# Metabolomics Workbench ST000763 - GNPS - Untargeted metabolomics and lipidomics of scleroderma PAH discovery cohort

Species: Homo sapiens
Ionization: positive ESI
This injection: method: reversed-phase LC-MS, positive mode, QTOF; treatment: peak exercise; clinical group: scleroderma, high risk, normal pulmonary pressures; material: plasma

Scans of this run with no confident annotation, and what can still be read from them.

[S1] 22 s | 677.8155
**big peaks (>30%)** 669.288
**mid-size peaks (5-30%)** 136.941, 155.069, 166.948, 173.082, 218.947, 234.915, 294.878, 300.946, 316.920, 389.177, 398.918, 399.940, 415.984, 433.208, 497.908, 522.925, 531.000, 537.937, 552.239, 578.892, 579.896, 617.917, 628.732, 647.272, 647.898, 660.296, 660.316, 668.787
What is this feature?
Reads as inorganic or metal-containing ion. (p = 0.65)

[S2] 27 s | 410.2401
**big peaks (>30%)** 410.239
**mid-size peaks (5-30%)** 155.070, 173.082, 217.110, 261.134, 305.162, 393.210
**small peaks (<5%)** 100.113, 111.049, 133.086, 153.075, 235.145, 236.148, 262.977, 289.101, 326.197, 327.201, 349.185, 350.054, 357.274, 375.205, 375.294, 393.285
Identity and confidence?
Peaks explained: 349.185 C16H29O8+, 261.134 C12H21O6+, 173.082 C8H13O4+, 155.070 C8H11O3+. Tentative composition C18H36NO9+. (p = 0.90)

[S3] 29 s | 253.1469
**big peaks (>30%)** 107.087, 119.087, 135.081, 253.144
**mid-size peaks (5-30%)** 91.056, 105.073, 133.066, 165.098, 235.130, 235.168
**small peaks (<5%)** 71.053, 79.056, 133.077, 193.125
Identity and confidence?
Fragments with one fitting formula: 107.087 C8H11+.

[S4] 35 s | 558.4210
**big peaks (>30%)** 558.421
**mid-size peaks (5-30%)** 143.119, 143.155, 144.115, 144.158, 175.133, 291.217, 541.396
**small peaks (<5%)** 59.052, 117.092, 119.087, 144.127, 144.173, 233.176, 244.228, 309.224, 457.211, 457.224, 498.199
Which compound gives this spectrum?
Ranked ion formulas (unconfirmed): C28H56N5O6+ (score 0.45, explains 56%). Losses from the precursor: NH3 to 541.396. Fragments with one fitting formula: 143.155 C8H19N2+, 143.119 C7H15N2O+.

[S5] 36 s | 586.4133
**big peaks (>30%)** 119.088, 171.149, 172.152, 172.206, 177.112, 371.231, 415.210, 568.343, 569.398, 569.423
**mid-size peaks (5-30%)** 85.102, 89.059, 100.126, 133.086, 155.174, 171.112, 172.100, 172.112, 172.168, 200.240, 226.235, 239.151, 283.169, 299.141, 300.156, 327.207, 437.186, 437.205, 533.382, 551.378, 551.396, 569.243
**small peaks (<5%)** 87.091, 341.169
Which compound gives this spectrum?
Losses from the precursor: H2O + NH3 to 551.378. Fragments with one fitting formula: 172.206 C11H26N+, 172.112 C12H14N+, 133.086 C6H13O3+, 85.102 C6H13+.

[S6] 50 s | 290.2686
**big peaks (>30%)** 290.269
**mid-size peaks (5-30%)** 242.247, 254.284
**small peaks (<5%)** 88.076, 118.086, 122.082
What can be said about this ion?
Fragment formulas: 242.247 C15H32NO+, 122.082 C4H12NO3+, 118.086 C5H12NO2+, 88.076 C4H10NO+. Tentative composition C16H36NO3+. (p = 0.76)

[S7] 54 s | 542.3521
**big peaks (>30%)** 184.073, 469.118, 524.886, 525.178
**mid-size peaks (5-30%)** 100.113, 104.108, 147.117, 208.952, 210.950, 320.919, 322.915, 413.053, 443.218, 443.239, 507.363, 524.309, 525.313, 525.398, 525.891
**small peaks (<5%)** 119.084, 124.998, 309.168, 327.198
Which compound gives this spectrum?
Fragments with one fitting formula: 147.117 C11H15+, 104.108 C5H14NO+, 100.113 C6H14N+.

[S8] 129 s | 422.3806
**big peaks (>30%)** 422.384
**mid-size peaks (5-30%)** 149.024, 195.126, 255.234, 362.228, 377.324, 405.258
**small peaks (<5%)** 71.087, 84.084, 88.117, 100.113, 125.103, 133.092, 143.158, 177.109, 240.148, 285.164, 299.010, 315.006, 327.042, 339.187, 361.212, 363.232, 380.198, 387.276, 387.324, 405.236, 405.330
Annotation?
Losses from the precursor: C2H7N to 377.324. Fragments with one fitting formula: 100.113 C6H14N+.

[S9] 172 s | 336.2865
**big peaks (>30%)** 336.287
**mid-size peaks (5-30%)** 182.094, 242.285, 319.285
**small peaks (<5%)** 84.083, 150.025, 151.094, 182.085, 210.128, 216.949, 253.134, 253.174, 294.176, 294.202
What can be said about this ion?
Tentative composition C19H39NNaO2+. Another ion of the same compound would help confirm this. (p = 0.85)

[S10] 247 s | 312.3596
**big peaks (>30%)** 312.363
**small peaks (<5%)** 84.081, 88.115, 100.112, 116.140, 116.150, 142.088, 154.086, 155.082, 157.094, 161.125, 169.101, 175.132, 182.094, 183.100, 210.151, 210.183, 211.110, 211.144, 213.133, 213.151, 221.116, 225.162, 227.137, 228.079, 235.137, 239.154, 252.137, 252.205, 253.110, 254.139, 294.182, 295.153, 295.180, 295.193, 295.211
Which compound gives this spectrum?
Fragments with one fitting formula: 100.112 C6H14N+, 84.081 C5H10N+.

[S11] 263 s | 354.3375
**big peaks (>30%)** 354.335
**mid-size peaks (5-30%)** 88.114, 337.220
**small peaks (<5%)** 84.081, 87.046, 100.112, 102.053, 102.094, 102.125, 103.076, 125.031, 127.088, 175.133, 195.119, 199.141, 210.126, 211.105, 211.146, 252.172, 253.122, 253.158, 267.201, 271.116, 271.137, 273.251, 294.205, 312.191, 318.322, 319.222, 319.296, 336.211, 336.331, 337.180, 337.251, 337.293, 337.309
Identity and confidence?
Fragments with one fitting formula: 100.112 C6H14N+, 84.081 C5H10N+.

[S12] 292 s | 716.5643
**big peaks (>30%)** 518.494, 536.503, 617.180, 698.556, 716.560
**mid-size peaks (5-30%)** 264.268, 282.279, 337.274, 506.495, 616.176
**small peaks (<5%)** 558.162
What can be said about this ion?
Losses from the precursor: H2O to 698.556, C6H12O6 to 536.503.

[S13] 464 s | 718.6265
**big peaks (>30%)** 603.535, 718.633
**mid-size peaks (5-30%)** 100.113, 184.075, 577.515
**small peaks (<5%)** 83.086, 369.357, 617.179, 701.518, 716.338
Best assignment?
Fragments with one fitting formula: 100.113 C6H14N+, 83.086 C6H11+.

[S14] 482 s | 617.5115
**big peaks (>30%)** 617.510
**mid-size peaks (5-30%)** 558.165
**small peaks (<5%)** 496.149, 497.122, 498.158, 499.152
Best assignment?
Tentative composition C37H70NaO5+. Another ion of the same compound would help confirm this.

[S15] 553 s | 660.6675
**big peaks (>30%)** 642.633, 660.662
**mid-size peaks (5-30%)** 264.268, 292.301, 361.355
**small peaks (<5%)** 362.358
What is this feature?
Fragments: 292.301 C20H38N+, 264.268 C18H34N+. Probably Cer 44:1;O2, C44H87NO3, as [M+H-H2O]+. (p = 0.75)

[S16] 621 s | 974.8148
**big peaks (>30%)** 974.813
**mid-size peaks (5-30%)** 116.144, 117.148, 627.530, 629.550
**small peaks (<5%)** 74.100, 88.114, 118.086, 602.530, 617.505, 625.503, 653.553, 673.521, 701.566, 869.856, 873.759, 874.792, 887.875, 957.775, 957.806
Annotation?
Peaks explained: 673.521 C45H69O4+, 653.553 C43H73O4+, 629.550 C41H73O4+, 602.530 C42H68NO+. Tentative composition C63H108NO6+. (p = 0.79)
